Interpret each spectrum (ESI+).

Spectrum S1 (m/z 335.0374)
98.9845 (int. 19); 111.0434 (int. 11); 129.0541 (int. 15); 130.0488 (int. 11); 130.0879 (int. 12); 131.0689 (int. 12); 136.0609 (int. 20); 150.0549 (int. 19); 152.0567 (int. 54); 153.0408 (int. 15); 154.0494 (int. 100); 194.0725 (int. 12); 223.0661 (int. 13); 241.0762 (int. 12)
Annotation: Fragments with one fitting formula: 130.0488 C5H8NO3+. Formula: undetermined. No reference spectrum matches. Elutes at 19 s.

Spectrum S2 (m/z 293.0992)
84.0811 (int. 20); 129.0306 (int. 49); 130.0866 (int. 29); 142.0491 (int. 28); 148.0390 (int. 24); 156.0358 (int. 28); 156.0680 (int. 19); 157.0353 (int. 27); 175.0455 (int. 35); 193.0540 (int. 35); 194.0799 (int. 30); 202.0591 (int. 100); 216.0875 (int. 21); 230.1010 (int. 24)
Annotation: Ion formula probably C10H10N10Na+. Another ion of the same compound would help confirm this. Elutes at 20 s.

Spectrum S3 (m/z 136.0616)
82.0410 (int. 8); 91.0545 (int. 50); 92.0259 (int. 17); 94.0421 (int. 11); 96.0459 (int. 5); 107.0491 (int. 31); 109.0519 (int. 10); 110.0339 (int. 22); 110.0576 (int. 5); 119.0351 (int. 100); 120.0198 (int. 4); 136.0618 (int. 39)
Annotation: Ion formula probably C5H6N5+. The call may need more than this one scan. Elutes at 21 s.

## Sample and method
Source given for the study: food metagenome
Acquired on: maXis
Latitude and longitude as deposited: 33.07 N, 116.59 W
Extract: methanol
Strain: apple variety Ribston Pippen
Method: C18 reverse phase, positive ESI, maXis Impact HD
Time: day 10 of fermentation
Material: supernatant from fermenting juice
Study: GFOP - Food - Plate1-26;28
Accession: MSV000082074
